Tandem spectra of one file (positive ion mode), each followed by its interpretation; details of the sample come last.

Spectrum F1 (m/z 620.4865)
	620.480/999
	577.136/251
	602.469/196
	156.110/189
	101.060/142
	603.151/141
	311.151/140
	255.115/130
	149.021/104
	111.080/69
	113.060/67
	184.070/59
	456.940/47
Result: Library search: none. Formula: undetermined. Precursor loses H2O to 602.469. Low-mass fragments fit 101.060 C5H9O2+. RT 2.4 min.

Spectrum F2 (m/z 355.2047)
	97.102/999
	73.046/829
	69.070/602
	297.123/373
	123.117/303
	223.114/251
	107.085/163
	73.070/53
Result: Tentative composition C21H27N2O3+. RT 2.6 min.
Fragment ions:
  m/z 297.123 C17H17N2O3+
  m/z 123.117 C9H15+
  m/z 107.085 C8H11+
  m/z 97.102 C7H13+
  m/z 69.070 C5H9+

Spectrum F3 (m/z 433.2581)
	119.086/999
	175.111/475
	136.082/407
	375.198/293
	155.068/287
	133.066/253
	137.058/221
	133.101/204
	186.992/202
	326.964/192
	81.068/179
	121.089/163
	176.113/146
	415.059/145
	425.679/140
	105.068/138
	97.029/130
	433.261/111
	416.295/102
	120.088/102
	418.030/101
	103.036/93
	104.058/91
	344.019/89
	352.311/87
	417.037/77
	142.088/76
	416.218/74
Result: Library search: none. Formula: undetermined. Low-mass fragments fit 133.101 C10H13+, 119.086 C9H11+, 97.029 C5H5O2+. RT 2.9 min.

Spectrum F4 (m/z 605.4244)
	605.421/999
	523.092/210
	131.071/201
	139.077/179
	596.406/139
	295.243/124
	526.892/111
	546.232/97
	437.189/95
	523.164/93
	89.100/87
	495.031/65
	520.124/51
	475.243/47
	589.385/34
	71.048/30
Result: Tentative composition C30H62NaO10+. Another ion of the same compound would help confirm this. RT 3.1 min.

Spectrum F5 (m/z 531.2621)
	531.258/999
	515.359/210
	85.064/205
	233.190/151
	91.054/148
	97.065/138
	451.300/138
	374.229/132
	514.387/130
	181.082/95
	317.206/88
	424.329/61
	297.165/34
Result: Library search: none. Formula: undetermined. Precursor loses SO3 to 451.300. Low-mass fragments fit 91.054 C7H7+. Possible markers: 91.054 (benzyl or tropylium). RT 3.1 min.

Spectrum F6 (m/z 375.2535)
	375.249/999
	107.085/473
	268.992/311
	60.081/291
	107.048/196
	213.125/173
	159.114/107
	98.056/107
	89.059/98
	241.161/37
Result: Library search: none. Formula: undetermined. Low-mass fragments fit 107.085 C8H11+, 89.059 C4H9O2+, 60.081 C3H10N+. Possible markers: 89.059 (polyethylene glycol unit). RT 3.1 min.

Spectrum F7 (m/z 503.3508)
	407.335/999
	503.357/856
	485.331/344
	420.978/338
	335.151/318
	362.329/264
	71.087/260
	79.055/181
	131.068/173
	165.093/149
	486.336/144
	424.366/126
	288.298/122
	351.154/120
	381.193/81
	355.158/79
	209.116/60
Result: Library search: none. Formula: undetermined. Precursor loses C2H8NO4P to 362.329. Low-mass fragments fit 79.055 C6H7+. RT 3.1 min.

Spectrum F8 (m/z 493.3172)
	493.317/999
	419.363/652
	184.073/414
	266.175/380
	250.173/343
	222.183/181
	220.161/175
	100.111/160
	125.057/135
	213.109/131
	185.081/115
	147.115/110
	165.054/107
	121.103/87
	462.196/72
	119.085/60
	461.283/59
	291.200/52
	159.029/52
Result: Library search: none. Formula: undetermined. Low-mass fragments fit 119.085 C9H11+, 100.111 C6H14N+. RT 3.2 min.

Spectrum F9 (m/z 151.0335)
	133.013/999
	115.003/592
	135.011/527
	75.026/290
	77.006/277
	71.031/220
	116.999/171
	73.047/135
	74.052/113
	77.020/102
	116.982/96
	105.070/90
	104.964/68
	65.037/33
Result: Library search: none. Formula: undetermined. RT 3.2 min.

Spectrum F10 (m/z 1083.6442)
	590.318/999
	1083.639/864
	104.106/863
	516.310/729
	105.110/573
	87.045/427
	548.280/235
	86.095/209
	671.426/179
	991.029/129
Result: Tentative composition C56H97N2O14P2+. Another ion of the same compound would help confirm this. RT 3.3 min.

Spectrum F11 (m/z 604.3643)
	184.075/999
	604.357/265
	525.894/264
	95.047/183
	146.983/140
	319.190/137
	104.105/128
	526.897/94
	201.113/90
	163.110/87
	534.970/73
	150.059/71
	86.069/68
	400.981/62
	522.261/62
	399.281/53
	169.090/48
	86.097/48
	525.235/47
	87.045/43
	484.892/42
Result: Likely the lipid PC 22:2;O2 (C30H56NO10P, [M+H-H2O]+). RT 3.4 min.
Fragment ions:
  m/z 604.357 precursor
  m/z 319.190 C19H27O4+
  m/z 201.113 C10H17O4+
  m/z 184.075 C12H10NO+
  m/z 163.110 C11H15O+
  m/z 86.097 C5H12N+

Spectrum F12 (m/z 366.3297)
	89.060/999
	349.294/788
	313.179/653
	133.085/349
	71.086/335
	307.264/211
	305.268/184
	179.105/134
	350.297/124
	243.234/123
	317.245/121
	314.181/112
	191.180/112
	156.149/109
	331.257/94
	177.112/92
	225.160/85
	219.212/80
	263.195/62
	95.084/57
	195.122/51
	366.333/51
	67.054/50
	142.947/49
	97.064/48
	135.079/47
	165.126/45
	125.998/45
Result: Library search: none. Formula: undetermined. Low-mass fragments fit 156.149 C8H18N3+, 89.060 C4H9O2+, 71.086 C5H11+. Possible markers: 89.060 (polyethylene glycol unit). RT 3.4 min.

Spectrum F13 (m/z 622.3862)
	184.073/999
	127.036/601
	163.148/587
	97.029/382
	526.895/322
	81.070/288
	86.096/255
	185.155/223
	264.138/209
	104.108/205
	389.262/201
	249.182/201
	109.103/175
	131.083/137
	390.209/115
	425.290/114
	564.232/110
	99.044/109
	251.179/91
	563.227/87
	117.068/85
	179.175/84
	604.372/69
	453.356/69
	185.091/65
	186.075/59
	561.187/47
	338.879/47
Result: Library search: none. Formula: undetermined. Low-mass fragments fit 163.148 C12H19+, 104.108 C5H14NO+, 86.096 C5H12N+, 81.070 C6H9+. Possible markers: 104.108 (choline). RT 3.5 min.

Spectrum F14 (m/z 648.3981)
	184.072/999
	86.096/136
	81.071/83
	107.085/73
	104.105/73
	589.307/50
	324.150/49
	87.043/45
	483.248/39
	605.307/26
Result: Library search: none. Formula: undetermined. Low-mass fragments fit 107.085 C8H11+, 86.096 C5H12N+. RT 3.6 min.

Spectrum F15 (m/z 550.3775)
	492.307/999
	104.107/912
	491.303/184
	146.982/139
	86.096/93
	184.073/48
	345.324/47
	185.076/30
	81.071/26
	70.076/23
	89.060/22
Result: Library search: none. Formula: undetermined. Low-mass fragments fit 104.107 C5H14NO+, 86.096 C5H12N+. Possible markers: 104.107 (choline). RT 3.7 min.

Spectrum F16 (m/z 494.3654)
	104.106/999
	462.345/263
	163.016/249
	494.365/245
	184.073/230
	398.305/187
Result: Likely the lipid LPC O-17:1 (C25H52NO6P, [M+H]+). RT 3.8 min.
Fragment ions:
  m/z 494.365 precursor
  m/z 184.073 C5H15NO4P+
  m/z 163.016 C5H8O4P+
  m/z 104.106 C5H14NO+

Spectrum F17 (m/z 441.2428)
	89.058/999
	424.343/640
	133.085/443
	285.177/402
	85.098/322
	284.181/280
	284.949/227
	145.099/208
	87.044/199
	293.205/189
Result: Tentative composition C25H38KO4+. Another ion of the same compound would help confirm this. RT 3.8 min.

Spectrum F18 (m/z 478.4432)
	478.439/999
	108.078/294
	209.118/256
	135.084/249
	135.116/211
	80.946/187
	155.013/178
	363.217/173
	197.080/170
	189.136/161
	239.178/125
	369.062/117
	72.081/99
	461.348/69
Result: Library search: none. Formula: undetermined. Low-mass fragments fit 135.116 C10H15+, 72.081 C4H10N+. RT 4.0 min.

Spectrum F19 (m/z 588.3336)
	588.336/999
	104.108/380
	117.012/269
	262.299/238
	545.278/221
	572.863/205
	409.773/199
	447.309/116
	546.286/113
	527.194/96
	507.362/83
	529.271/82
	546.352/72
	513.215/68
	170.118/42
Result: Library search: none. Formula: undetermined. Precursor loses C2H8NO4P to 447.309. Low-mass fragments fit 170.118 C9H16NO2+, 104.108 C5H14NO+. Possible markers: 104.108 (choline). RT 4.2 min.

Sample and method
Mass spectrometer: 6560 Q-TOF LC/MS
Study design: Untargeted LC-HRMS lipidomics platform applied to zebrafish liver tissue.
Run type: pooled QC
Study: Lipidomics of zebrafish liver tissues
Tags: lipidomics
Accession: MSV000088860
